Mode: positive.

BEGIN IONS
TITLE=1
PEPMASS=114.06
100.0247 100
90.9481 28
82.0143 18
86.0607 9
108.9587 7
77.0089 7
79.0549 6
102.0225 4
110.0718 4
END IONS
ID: Not annotated. Elutes at 38 s.

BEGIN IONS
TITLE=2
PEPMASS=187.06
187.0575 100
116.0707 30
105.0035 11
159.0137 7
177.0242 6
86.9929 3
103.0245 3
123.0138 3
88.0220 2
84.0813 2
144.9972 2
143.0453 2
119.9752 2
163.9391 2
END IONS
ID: No confident match or formula. Elutes at 43 s.

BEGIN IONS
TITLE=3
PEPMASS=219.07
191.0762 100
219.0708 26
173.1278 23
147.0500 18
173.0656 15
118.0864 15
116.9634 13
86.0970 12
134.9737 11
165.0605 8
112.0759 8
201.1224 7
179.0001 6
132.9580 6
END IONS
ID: Unassigned. Elutes at 49 s.

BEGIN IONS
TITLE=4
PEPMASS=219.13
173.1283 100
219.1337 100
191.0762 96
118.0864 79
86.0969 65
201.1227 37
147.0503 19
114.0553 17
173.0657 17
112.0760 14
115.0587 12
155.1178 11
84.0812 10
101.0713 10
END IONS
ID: No confident match or formula. Elutes at 44 s.

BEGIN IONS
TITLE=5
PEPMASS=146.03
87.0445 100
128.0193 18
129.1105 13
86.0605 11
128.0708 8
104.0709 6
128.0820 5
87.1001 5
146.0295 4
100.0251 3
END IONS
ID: No confident match or formula. Elutes at 40 s.

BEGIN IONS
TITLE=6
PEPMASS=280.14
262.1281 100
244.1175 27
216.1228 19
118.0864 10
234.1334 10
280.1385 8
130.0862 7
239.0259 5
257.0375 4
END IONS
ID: By mass alone: 118.0864 C5H12NO2+. Elutes at 41 s.

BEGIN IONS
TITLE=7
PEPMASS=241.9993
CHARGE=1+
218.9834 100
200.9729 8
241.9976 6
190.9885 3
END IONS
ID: Reads as inorganic or metal-containing ion. Elutes at 40 s.

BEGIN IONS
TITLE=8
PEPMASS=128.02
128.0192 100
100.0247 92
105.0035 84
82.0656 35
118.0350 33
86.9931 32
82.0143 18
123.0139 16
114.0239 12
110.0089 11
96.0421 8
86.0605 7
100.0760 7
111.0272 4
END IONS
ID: Probably not a sample metabolite as such: magnesium adduct ion, MgC3H6NO3+. Elutes at 49 s.

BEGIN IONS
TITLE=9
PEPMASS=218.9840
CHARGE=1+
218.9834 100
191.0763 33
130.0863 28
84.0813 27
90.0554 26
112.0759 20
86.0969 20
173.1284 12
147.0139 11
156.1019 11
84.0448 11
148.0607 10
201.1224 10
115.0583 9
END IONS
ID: Unassigned. Elutes at 36 s.

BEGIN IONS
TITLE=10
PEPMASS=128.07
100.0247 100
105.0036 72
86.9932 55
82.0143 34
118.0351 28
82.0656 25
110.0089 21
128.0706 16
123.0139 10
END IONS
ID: By mass alone: 82.0656 C5H8N+. Elutes at 40 s.

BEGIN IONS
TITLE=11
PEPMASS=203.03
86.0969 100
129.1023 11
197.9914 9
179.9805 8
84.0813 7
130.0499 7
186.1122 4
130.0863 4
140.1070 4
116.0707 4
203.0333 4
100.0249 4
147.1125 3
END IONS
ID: Not annotated. Elutes at 47 s.

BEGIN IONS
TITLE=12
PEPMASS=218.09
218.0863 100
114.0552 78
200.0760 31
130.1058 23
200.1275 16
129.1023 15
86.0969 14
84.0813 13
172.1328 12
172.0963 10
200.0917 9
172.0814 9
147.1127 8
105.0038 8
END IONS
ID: By mass alone: 114.0552 C5H8NO2+, 86.0969 C5H12N+, 84.0813 C5H10N+. Elutes at 46 s.

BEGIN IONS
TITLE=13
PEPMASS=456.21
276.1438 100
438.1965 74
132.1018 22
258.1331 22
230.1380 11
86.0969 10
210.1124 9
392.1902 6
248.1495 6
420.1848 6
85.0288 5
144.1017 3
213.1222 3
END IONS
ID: By mass alone: 86.0969 C5H12N+. Elutes at 46 s.

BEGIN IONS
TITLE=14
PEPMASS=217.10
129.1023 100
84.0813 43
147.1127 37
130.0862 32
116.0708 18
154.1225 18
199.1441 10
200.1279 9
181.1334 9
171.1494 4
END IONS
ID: By mass alone: 116.0708 C5H10NO2+, 84.0813 C5H10N+. Elutes at 48 s.

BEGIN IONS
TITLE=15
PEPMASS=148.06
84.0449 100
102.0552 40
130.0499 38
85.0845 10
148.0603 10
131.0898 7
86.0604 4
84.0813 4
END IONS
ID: By mass alone: 130.0499 C5H8NO3+, 102.0552 C4H8NO2+, 84.0449 C4H6NO+. Elutes at 47 s.

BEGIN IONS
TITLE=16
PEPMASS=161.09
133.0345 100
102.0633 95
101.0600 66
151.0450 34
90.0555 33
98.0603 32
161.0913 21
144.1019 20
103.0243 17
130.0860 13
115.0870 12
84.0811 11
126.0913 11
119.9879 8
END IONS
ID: No confident match or formula. Elutes at 35 s.

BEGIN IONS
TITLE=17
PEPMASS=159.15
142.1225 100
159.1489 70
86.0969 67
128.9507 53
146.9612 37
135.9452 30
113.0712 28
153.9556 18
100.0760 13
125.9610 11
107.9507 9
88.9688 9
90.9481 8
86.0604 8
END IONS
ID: By mass alone: 100.0760 C5H10NO+, 86.0969 C5H12N+, 86.0604 C4H8NO+. Elutes at 48 s.

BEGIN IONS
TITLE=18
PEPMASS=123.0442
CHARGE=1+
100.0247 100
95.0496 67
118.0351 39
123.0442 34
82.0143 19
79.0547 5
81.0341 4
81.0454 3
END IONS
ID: By mass alone: 95.0496 C6H7O+. Elutes at 46 s.

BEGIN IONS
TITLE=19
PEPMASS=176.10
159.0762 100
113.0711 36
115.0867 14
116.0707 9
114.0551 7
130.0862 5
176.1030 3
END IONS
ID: Unknown. Elutes at 39 s.

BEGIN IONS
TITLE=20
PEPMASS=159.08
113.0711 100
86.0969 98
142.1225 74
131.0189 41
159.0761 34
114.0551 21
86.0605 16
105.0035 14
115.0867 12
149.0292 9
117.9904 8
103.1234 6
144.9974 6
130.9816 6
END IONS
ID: By mass alone: 86.0969 C5H12N+. Elutes at 39 s.

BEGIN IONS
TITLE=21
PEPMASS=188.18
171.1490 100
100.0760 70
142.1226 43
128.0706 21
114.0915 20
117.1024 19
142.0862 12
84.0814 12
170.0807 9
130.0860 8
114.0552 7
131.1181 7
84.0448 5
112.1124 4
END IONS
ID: Not annotated. Elutes at 44 s.

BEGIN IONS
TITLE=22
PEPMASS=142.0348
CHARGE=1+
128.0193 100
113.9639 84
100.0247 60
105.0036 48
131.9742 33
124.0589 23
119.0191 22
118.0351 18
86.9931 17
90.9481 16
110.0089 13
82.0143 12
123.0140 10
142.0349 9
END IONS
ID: No annotation. Elutes at 36 s.

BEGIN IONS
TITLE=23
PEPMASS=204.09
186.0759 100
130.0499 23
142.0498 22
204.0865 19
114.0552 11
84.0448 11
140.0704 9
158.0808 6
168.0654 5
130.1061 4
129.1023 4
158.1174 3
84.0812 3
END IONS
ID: By mass alone: 84.0448 C4H6NO+. Elutes at 40 s.

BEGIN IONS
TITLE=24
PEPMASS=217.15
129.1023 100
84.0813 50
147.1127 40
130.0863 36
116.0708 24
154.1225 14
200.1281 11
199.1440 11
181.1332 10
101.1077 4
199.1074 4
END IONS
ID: By mass alone: 84.0813 C5H10N+. Elutes at 45 s.

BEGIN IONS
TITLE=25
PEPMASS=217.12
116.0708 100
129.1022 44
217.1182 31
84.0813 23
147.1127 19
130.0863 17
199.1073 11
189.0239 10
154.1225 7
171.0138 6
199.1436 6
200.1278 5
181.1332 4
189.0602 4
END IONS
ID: By mass alone: 147.1127 C6H15N2O2+, 116.0708 C5H10NO2+, 84.0813 C5H10N+. Elutes at 43 s.

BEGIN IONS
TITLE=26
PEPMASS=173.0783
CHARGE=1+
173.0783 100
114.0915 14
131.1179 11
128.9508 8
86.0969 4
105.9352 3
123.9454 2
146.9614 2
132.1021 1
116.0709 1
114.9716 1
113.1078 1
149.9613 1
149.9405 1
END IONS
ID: By mass alone: 116.0709 C5H10NO2+. Elutes at 50 s.

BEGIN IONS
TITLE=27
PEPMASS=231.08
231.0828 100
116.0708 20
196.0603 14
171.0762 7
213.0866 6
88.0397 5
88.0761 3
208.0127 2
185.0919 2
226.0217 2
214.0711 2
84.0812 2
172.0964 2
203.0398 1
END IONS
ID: By mass alone: 171.0762 C7H11N2O3+, 116.0708 C5H10NO2+, 88.0761 C4H10NO+, 88.0397 C3H6NO2+, 84.0812 C5H10N+. Elutes at 39 s.

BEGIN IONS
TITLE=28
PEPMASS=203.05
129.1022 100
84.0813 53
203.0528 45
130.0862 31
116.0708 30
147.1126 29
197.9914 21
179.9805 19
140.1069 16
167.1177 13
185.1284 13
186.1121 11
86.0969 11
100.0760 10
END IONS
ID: By mass alone: 116.0708 C5H10NO2+, 100.0760 C5H10NO+, 84.0813 C5H10N+. Elutes at 37 s.

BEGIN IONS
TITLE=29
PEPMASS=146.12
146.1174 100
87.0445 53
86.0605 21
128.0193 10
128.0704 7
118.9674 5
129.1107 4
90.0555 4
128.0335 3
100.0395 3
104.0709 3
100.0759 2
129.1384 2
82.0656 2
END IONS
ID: By mass alone: 90.0555 C3H8NO2+, 86.0605 C4H8NO+. Elutes at 50 s.

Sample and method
Species: Homo sapiens
Instrument: Q Exactive
Material: feces
Method: Q Exactive
Dataset: AMG SeedGrant
